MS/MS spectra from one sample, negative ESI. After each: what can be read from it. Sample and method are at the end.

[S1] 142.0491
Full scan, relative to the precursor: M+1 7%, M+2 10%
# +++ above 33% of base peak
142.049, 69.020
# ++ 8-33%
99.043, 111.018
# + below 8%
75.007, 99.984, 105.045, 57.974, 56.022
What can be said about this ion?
Mass differences fit HNCO to 99.043. No confident formula. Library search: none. Eluted at 4.8 min. CE 30.

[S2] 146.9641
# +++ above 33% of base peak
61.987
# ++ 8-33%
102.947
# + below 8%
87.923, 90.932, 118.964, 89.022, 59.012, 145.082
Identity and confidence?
Reads as inorganic or metal-containing ion. This scan alone may not settle the call. The spectrum may be mixed. Eluted at 4.8 min. CE 30.

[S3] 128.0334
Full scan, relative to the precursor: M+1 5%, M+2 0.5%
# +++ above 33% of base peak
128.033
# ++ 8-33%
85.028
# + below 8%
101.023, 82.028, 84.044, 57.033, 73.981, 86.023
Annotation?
Mass differences fit HCN to 101.023, HNCO to 85.028, CH2O2 to 82.028. No confident formula. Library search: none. Eluted at 4.8 min. CE 30.

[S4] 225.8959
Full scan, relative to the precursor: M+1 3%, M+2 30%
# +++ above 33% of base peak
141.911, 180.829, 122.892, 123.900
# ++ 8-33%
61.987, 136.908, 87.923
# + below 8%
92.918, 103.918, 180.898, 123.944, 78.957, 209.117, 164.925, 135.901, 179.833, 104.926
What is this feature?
Reads as inorganic or metal-containing ion. Eluted at 4.8 min. CE 30.

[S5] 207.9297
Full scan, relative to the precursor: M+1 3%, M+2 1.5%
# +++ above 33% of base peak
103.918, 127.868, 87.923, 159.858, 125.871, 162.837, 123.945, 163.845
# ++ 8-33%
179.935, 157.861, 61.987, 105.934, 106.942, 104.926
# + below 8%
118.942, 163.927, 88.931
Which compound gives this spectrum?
Reads as inorganic or metal-containing ion. Eluted at 4.8 min. CE 30.

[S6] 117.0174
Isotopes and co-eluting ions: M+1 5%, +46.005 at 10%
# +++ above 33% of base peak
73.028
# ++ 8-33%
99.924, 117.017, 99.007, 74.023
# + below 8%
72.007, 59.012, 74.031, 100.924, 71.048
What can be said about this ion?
Mass differences fit H2O to 99.007, CO2 to 73.028. No confident formula. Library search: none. Eluted at 4.8 min. CE 30.

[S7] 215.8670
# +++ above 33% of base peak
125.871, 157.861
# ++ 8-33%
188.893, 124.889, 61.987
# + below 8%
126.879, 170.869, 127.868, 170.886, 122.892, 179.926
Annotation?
Reads as inorganic or metal-containing ion. Eluted at 4.8 min. CE 30.

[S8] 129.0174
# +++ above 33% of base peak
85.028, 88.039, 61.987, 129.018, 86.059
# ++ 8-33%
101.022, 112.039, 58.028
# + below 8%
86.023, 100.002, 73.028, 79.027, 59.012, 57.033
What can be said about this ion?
Mass differences fit CO2 to 85.028. No confident formula. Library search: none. The spectrum may be mixed. Eluted at 4.8 min. CE 30.

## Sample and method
Organism or sample type: Homo sapiens
Strain: RKO
Method: negative mode, HSS T3 reversed phase
Material: colorectal cancer cells
Treatment: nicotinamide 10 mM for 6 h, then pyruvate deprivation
Genotype: wild type (negative control shRNA)
Time: 72 h pyruvate deprivation
Dataset: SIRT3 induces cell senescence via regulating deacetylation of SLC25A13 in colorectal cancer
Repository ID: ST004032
